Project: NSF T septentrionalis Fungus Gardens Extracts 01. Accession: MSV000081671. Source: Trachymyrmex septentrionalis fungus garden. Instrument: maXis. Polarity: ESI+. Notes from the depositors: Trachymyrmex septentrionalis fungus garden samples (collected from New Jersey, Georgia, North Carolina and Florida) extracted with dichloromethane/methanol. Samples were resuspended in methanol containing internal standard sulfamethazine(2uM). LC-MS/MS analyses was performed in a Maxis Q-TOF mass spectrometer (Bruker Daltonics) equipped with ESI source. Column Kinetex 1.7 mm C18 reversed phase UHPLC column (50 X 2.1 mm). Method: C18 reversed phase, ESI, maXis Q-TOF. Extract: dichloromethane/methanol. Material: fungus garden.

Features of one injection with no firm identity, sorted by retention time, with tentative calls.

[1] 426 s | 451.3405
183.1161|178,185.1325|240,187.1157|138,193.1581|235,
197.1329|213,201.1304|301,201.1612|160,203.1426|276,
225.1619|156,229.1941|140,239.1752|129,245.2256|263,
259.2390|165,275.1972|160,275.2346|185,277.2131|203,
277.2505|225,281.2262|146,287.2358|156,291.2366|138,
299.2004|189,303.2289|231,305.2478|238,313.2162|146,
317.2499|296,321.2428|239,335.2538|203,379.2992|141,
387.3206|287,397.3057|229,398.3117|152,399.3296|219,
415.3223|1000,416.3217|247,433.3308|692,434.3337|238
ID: Ion formula C27H47O5+; adduct and structure open.

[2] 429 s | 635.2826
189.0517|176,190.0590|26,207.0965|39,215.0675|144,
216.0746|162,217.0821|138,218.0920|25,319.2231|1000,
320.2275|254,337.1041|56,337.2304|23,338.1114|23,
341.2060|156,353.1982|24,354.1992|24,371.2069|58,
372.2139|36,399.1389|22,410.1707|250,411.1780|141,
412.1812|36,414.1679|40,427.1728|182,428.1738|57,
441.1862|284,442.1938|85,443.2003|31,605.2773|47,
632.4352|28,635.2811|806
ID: C34H44NaO10+; most likely C34H44O10 as [M+Na]+. No structure assigned. This ion alone may not settle the call. Confidence 0.76.
Peak formulas, by exact mass: 189.0517: C9H10NaO3+; 215.0675: C11H12NaO3+; 216.0746: C11H13NaO3+•; 319.2231: C18H32NaO3+; 337.1041: C18H18NaO5+; 371.2069: C19H31O7+; 441.1862: C23H30NaO7+; 635.2811: C34H44NaO10+ precursor

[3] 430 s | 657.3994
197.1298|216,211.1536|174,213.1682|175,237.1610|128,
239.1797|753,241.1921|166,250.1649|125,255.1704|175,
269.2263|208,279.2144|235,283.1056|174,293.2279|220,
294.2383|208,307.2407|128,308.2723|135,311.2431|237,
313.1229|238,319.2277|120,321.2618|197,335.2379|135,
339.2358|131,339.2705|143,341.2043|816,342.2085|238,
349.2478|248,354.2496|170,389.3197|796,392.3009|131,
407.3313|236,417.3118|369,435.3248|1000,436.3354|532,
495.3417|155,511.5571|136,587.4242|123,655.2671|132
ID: Best ion formula, uncertain: C38H57O9+. A better scan would help confirm this.

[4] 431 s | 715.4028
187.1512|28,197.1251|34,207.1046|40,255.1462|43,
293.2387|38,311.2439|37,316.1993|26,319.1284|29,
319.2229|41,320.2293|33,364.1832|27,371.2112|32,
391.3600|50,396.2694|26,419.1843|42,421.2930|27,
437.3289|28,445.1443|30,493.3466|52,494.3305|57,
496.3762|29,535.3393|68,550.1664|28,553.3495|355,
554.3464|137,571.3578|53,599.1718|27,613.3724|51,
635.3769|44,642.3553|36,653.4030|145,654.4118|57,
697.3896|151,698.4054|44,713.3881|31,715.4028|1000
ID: C38H60NaO11+; most likely C38H60O11 as [M+Na]+. No structure assigned. Confidence 0.74.
Ranked candidates for C38H60O11 [M+Na]+: Hebelomic Acid A, CC(=O)OC1C(OC(=O)CC(C)(O)CC(=O)O)CC2(C)C3=C(CCC2C1(C)C)C1(C)CCC(C2CCC(C(C)(C)O)OC2O)C1(C)C(O)C3 37%; other 63%
Peak formulas, by exact mass: 319.2229: C18H32NaO3+; 445.1443: C21H26NaO9+; 493.3466: C36H45O+; 535.3393: C32H48NaO5+; 553.3495: C32H50NaO6+; 554.3464: C30H50O9+•; 571.3578: C32H52NaO7+; 653.4030: C37H58NaO8+ (CH2O3 lost); 654.4118: C37H59NaO8+•; 697.3896: C38H58NaO10+ (H2O lost); 715.4028: C38H60NaO11+ precursor

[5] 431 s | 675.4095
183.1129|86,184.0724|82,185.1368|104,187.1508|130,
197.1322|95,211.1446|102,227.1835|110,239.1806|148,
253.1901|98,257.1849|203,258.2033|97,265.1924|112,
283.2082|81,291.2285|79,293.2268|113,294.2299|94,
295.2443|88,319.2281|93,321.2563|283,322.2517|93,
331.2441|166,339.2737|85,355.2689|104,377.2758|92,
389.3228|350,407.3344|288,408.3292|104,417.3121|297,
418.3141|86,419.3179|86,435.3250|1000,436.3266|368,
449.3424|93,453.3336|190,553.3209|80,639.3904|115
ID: Ion formula C38H59O10+; adduct and structure open. A better scan would help confirm this.

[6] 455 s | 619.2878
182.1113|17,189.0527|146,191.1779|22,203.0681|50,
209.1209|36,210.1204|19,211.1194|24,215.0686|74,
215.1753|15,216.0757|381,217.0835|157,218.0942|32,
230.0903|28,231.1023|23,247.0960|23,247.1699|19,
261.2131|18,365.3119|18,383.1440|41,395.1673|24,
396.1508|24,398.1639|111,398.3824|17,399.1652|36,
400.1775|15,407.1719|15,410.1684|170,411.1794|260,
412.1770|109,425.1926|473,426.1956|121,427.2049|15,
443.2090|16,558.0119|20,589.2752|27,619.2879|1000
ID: C34H44NaO9+; most likely C34H44O9 as [M+Na]+. No structure assigned. Confidence 0.78.
Ranked candidates for C34H44O9 [M+Na]+: CC=Cc1cc(OC)c(OC(C)Cc2cc(OC)c(OC(C)Cc3cc(OC)c(OC)c(OC)c3)c(OC)c2)c(OC)c1 32%; other 68%
Peak formulas, by exact mass: 189.0527: C9H10NaO3+; 203.0681: C10H12NaO3+; 215.0686: C11H12NaO3+; 216.0757: C11H13NaO3+•; 217.0835: C11H14NaO3+; 231.1023: C14H15O3+; 247.0960: C14H15O4+; 395.1673: C18H28NaO8+; 410.1684: C22H27NaO6+•; 425.1926: C23H30NaO6+; 589.2752: C33H42NaO8+ (CH2O lost); 619.2879: C34H44NaO9+ precursor

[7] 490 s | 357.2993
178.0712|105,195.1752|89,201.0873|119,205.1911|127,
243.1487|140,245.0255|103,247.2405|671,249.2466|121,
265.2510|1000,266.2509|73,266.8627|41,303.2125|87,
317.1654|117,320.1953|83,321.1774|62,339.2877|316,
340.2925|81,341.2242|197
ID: C21H41O4+; most likely C21H40O4 as [M+H]+. No structure assigned.

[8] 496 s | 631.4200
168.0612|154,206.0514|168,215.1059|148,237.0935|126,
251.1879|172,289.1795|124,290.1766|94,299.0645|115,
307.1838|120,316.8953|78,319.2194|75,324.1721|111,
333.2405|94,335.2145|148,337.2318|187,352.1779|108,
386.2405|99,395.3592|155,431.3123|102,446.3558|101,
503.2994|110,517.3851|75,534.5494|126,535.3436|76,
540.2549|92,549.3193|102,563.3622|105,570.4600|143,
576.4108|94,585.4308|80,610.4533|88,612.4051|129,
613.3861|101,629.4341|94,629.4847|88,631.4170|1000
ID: Best ion formula, uncertain: C35H60NaO8+. This ion alone may not settle the call.

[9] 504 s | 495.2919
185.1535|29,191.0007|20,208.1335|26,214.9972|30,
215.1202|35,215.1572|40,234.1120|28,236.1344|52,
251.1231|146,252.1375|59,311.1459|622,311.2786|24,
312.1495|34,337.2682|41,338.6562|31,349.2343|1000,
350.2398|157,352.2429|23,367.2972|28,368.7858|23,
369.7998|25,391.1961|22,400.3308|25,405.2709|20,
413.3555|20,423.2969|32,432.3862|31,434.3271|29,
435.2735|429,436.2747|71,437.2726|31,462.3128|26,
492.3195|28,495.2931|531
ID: Best ion formula, uncertain: C25H44NaO8+. Confidence 0.66.
Peak formulas, by exact mass: 311.1459: C14H24NaO6+; 349.2343: C19H34NaO4+; 435.2735: C25H39O6+ (H5NaO2 lost); 495.2931: C25H44NaO8+ precursor

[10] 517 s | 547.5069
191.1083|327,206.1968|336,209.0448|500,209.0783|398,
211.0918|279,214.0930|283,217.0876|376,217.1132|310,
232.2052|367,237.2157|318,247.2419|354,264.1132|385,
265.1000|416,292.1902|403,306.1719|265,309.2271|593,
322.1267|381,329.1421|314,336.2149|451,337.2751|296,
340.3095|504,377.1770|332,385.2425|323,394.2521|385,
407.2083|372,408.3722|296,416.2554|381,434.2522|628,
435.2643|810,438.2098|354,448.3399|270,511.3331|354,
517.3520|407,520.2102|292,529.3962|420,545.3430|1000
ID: Best ion formula, uncertain: C36H67O3+. A better scan would help confirm this. Much of the strong signal is not assigned to this ion.

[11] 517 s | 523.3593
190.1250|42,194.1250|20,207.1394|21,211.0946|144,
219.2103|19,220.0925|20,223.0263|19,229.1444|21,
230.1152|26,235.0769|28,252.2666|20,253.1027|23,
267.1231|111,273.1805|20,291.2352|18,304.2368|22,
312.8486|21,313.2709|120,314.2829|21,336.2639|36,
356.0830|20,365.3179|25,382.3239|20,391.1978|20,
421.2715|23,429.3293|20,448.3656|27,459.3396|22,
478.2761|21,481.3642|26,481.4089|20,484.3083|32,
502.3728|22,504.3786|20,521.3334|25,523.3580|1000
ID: Best ion formula, uncertain: C28H52NaO7+. This ion alone may not settle the call.

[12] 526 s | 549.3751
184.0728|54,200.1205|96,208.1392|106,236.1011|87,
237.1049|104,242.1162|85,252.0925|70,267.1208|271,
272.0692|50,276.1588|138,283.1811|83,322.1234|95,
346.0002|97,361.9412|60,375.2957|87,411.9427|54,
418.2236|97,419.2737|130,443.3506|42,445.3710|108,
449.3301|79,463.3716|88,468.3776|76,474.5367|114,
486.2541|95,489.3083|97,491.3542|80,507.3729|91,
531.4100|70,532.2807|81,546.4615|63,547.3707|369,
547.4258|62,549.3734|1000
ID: Ion formula C30H54NaO7+; adduct and structure open. This ion alone may not settle the call.

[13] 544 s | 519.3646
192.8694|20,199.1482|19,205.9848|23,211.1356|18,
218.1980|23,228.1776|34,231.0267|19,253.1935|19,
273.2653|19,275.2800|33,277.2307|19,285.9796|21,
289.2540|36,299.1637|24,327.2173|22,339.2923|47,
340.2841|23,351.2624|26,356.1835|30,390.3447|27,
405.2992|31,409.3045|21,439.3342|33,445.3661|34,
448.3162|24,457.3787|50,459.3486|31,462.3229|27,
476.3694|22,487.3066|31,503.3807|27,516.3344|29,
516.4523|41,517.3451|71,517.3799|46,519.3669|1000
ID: Best ion formula, uncertain: C29H52NaO6+. This ion alone may not settle the call.

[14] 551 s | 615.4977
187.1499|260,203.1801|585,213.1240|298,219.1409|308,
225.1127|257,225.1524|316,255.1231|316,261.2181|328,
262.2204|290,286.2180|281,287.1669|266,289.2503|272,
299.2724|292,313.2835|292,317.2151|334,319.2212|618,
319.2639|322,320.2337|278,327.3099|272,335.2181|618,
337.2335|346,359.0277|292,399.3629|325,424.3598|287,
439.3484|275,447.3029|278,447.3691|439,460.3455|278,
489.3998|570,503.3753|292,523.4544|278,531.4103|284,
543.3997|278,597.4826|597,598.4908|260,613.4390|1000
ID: Best ion formula, uncertain: C39H67O5+. A better scan would help confirm this.

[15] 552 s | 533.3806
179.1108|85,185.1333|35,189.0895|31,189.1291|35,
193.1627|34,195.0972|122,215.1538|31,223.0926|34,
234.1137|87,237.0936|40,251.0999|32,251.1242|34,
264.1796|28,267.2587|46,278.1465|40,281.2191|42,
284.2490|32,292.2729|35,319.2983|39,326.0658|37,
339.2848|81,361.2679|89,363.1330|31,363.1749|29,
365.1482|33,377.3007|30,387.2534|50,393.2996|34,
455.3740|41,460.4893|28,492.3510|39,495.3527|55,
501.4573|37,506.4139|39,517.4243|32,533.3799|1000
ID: Best ion formula, uncertain: C30H54NaO6+. This ion alone may not settle the call.

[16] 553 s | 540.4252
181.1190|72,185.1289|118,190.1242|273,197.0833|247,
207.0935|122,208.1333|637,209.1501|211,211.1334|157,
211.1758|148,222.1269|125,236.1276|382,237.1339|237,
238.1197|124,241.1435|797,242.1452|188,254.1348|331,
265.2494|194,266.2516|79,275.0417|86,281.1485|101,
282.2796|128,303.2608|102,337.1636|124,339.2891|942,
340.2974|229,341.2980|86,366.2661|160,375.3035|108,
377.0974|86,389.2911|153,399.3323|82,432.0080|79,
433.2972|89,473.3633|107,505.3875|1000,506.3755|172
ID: Best ion formula, uncertain: C31H58NO6+. Confidence 0.78.
Peak formulas, by exact mass: 197.0833: C13H11NO+•; 208.1333: C12H18NO2+; 211.1334: C12H19O3+; 222.1269: C16H16N+; 236.1276: C13H18NO3+; 237.1339: C10H21O6+; 238.1197: C13H18O4+•; 241.1435: C13H21O4+; 282.2796: C18H36NO+; 339.2891: C21H39O3+; 389.2911: C21H41O6+; 473.3633: C30H49O4+ (CH9NO2 lost); 505.3875: C31H53O5+ (H2O + NH3 lost)
